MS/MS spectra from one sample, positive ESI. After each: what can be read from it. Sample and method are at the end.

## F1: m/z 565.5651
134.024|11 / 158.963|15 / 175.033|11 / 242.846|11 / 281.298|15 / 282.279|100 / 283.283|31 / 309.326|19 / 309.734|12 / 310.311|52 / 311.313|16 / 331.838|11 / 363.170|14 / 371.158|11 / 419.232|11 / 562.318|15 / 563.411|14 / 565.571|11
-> The ion is C36H73N2O2+. This scan alone may not settle the call. Observed at 10.5 min.

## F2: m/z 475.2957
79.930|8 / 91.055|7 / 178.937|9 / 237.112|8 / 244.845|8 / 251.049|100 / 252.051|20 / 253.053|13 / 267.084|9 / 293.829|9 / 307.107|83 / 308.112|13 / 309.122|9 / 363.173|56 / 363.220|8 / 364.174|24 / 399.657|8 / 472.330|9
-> Tentative composition C28H44O4P+. This scan alone may not settle the call. Observed at 8.5 min.

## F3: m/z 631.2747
129.098|12 / 166.053|46 C5H12NO3S+ / 188.073|9 C8H14NO2S+ / 199.107|24 C9H15N2O3+ / 200.103|10 C8H14N3O3+ / 240.131|9 C6H18N5O5+ / 244.127|15 / 245.093|12 / 263.106|100 / 264.110|20 / 326.155|8 / 351.166|18 / 369.172|17 / 374.136|9 / 392.147|9 / 466.234|9 / 567.273|11 C25H39N6O9+ (CH4OS lost) / 631.274|34 C26H43N6O10S+ (precursor)
-> C26H43N6O10S+; most likely C26H42N6O10S as [M+H]+. No structure assigned. Class: Polypeptides. Observed at 2.4 min.
Chance of each structure for C26H42N6O10S [M+H]+: 0.23 CS(=O)CCC(NC(=O)C1CCCN1C(=O)C(CCC(=O)O)NC(=O)C(CCCCN)NC(=O)C1CCC(=O)N1)C(=O)O (in silico) | 0.77 not listed

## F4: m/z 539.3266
184.886|8 / 186.887|6 / 236.045|6 / 243.944|6 / 270.938|7 / 282.279|17 / 300.891|7 / 325.202|6 / 415.182|7 / 441.217|24 C24H35NaO4P+ (C7H14 lost) / 461.818|7 / 497.149|6 / 497.280|100 C28H43NaO4P+ (C3H6 lost) / 498.286|51 / 499.281|14 / 500.281|7 / 537.333|7 / 539.322|15 C31H49NaO4P+ (precursor)
-> C31H49NaO4P+; most likely C31H49O4P as [M+Na]+. No structure assigned. Class: Organic phosphoric acids and derivatives. Another ion of the same compound would help confirm this. Observed at 10.4 min.

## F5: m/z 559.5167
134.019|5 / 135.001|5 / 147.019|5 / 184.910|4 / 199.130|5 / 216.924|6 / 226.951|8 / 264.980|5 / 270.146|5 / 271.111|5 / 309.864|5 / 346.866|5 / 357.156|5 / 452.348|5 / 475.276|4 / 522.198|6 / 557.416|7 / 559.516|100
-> Tentative composition C34H68N2NaO2+. Another ion of the same compound would help confirm this. Observed at 11.1 min.

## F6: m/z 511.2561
136.077|21 / 173.051|11 / 185.132|11 C14H17+ / 186.072|11 C3H12N3O6+ / 217.135|12 / 227.118|87 C14H15N2O+ / 228.121|36 / 228.192|11 / 229.154|16 C11H21N2O3+ / 255.113|100 C15H15N2O2+ / 256.113|20 C19H14N+ / 283.106|11 C16H15N2O3+ / 284.106|17 / 284.132|11 / 352.386|12 / 353.200|11 C25H25N2+ (C2H10N2O6 lost) / 407.000|13 / 425.722|12
-> C27H35N4O6+; most likely C27H34N4O6 as [M+H]+. No structure assigned. This scan alone may not settle the call. Observed at 4.7 min.

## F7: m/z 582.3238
102.059|11 / 103.093|11 / 129.103|100 C6H13N2O+ / 195.072|16 C4H11N4O5+ / 215.138|53 C10H19N2O3+ / 216.143|16 / 240.135|33 / 247.134|10 C15H19O3+ / 325.122|13 / 343.233|14 C16H31N4O4+ / 344.185|13 / 350.183|11 C16H24N5O4+ / 368.194|11 C16H26N5O5+ / 447.247|24 / 455.173|15 / 465.239|16 / 565.045|11 / 582.324|35 C26H44N7O8+ (precursor)
-> C26H44N7O8+; most likely C26H43N7O8 as [M+H]+. No structure assigned. Class: Polypeptides. This scan alone may not settle the call. Observed at 2.5 min.

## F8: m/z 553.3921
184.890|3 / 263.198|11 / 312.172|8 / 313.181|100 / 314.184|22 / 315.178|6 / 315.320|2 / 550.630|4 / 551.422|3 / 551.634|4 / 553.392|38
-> Tentative composition C30H58NaO5S+. Observed at 10.9 min.
Chance of each structure for C30H58O5S [M+Na]+: 0.35 Didodecyl 3,3'-sulphinylbispropionate, CCCCCCCCCCCCOC(=O)CC[S+]([O-])CCC(=O)OCCCCCCCCCCCC | 0.65 not listed

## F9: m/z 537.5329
133.991|5 / 176.071|5 / 217.896|5 / 246.877|4 / 252.929|4 / 254.245|4 C16H32NO+ / 271.271|6 / 281.295|12 C18H37N2+ / 282.278|100 C18H36NO+ / 283.282|27 / 286.986|4 / 299.306|17 C18H39N2O+ / 300.305|8 / 310.310|7 C20H40NO+ / 378.330|4 / 383.217|5 / 454.955|4 / 535.387|4
-> C34H69N2O2+; most likely C34H68N2O2 as [M+H]+. No structure assigned. This scan alone may not settle the call. Observed at 10.6 min.
Chance of each structure for C34H68N2O2 [M+H]+: 0.15 N-[2-(hexadecanoylamino)ethyl]hexadecanamide, CCCCCCCCCCCCCCCC(=O)NCCNC(=O)CCCCCCCCCCCCCCC | 0.03 2-hexyl-N-[2-(2-hexyldecanoylamino)ethyl]decanamide, CCCCCCCCC(CCCCCC)C(=O)NCCNC(=O)C(CCCCCC)CCCCCCCC | 0.82 not listed

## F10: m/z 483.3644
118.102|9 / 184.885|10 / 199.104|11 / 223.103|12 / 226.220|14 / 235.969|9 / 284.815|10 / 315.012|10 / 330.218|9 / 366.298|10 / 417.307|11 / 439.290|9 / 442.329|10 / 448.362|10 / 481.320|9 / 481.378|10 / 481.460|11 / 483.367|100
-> Tentative composition C26H52NaO6+. Another ion of the same compound would help confirm this. Observed at 9.7 min.

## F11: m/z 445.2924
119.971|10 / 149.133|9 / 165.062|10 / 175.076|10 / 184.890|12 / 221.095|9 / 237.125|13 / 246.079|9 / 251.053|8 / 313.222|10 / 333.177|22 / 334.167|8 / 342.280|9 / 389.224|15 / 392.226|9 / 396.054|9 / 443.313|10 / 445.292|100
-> Tentative composition C25H42NaO5+. Another ion of the same compound would help confirm this. Observed at 9.0 min.

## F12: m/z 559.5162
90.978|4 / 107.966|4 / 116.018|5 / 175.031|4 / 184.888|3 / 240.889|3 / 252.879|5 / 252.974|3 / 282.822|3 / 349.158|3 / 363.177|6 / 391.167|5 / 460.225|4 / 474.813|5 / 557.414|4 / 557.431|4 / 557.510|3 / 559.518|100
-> Tentative composition C34H68N2NaO2+. Another ion of the same compound would help confirm this. Observed at 10.5 min.

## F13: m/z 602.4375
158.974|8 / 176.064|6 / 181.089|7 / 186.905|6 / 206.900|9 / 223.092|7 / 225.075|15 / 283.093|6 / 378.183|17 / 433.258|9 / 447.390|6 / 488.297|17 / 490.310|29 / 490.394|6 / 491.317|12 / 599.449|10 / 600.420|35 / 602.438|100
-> Tentative composition C34H61NNaO6+. This scan alone may not settle the call. Observed at 10.3 min.

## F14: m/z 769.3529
199.144|6 / 229.081|6 / 229.153|9 / 230.113|18 / 240.129|6 / 242.081|7 C14H12NO3+ / 243.109|7 / 360.183|9 / 362.219|6 / 376.193|9 / 411.213|8 / 473.272|8 / 536.688|7 / 542.280|6 / 564.222|6 / 643.765|6 / 749.410|6 / 769.352|100 C39H50N6NaO9+ (precursor)
-> C39H50N6NaO9+; most likely C39H50N6O9 as [M+Na]+. No structure assigned. Another ion of the same compound would help confirm this. Observed at 4.5 min.

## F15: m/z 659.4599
175.039|9 C10H7O3+ / 203.135|9 / 223.143|12 / 315.206|9 / 334.123|17 / 353.207|19 / 381.273|9 / 417.277|21 C24H37N2O4+ / 435.206|10 C20H32N2NaO7+ / 464.270|11 / 465.335|9 / 487.318|10 / 547.336|18 C28H48N2NaO7+ (C8H16 lost) / 548.322|12 / 570.260|10 / 577.454|22 / 599.439|15 C34H60N2NaO5+ (C2H4O2 lost) / 659.456|100 C36H64N2NaO7+ (precursor)
-> C36H64N2NaO7+; most likely C36H64N2O7 as [M+Na]+. No structure assigned. This scan alone may not settle the call. Observed at 9.8 min.

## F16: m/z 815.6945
98.103|11 / 184.072|100 C5H15NO4P+ / 184.111|12 C13H14N+ / 201.127|14 C14H17O+ / 207.976|9 / 215.065|10 / 246.054|12 / 274.099|14 / 339.285|10 / 377.006|11 / 419.214|9 / 453.148|9 / 503.423|11 C29H60O4P+ / 508.144|9 / 539.221|9 / 614.963|9 / 683.149|10 / 813.670|9
-> A weak lead: SM 42:1;O2, C47H95N2O6P, [M+H]+. This scan alone may not settle the call. Observed at 8.2 min.

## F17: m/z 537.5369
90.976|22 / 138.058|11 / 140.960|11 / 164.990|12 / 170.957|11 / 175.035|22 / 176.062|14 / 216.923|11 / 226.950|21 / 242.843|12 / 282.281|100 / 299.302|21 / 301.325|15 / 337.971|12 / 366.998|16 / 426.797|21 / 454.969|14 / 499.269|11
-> Tentative composition C34H69N2O2+. Much of the strong signal is not assigned to this ion. Observed at 11.1 min.

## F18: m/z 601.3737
101.059|16 C5H9O2+ / 107.047|19 / 135.114|13 / 164.113|13 / 186.897|15 / 219.178|15 / 247.121|16 / 267.121|76 C14H19O5+ / 268.132|13 / 303.119|13 C17H19O5+ / 316.142|13 / 323.185|100 C18H27O5+ / 324.185|18 / 347.929|15 / 404.229|14 / 415.179|28 / 457.347|13 C33H45O+ (C2H8O7 lost) / 471.239|29 C27H35O7+ (C8H18O lost)
-> C35H53O8+; most likely C35H52O8 as [M+H]+. No structure assigned. Class: Benzene and substituted derivatives. This scan alone may not settle the call. Observed at 8.6 min.

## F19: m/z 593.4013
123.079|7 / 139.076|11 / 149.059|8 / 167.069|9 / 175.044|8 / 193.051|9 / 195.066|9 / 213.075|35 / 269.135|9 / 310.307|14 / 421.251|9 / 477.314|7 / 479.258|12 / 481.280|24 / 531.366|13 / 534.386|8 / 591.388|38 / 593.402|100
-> C32H58NaO8+; most likely C32H58O8 as [M+Na]+. No structure assigned. Observed at 10.1 min.

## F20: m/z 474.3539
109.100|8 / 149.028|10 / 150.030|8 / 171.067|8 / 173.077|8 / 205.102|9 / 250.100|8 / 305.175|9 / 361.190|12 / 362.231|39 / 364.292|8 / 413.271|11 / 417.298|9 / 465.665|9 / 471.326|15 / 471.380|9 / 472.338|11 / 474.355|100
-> Tentative composition C29H48NO4+. This scan alone may not settle the call. Observed at 9.8 min.

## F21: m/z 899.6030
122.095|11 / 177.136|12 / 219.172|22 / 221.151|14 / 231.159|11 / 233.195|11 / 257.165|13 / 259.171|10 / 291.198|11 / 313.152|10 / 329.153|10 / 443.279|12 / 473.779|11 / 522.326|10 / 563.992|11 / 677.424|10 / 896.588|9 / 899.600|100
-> Tentative composition C56H83O9+. Another ion of the same compound would help confirm this. Observed at 10.2 min.

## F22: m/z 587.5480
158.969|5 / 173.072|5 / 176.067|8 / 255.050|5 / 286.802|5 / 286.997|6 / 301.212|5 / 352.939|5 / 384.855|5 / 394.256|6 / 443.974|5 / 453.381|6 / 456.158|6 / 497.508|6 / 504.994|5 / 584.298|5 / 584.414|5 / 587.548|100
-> Tentative composition C36H72N2NaO2+. Another ion of the same compound would help confirm this. Observed at 10.4 min.

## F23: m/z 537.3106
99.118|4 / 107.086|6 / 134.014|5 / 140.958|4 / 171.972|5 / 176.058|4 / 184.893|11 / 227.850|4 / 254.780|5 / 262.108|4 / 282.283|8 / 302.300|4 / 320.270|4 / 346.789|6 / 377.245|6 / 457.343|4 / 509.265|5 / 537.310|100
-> Tentative composition C31H47NaO4P+. Another ion of the same compound would help confirm this. Observed at 9.6 min.

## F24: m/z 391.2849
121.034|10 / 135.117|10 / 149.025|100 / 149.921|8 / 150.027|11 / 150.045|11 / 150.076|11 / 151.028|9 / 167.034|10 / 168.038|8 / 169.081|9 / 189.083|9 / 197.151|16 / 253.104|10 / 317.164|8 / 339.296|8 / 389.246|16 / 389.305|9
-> C24H39O4+; most likely C24H38O4 as [M+H]+. No structure assigned. Observed at 9.8 min.

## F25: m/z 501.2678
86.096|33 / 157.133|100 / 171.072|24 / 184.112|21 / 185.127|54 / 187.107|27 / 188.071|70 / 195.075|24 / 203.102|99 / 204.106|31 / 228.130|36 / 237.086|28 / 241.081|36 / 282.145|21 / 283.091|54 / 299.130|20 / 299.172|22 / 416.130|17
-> Small ions: 86.096 C5H12N+. Commonly read as 86.096 (leucine or isoleucine immonium), though other structures fit. No formula scored well. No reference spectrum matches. Observed at 2.5 min.

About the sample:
Organism listed for the study: Homo sapiens
Instrument: maXis
Preparation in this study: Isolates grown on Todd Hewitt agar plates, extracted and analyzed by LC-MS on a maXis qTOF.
Material: clinical isolate from cystic fibrosis patient
Medium: Todd Hewitt agar
Project: CF Strains Todd Hewitt Agar
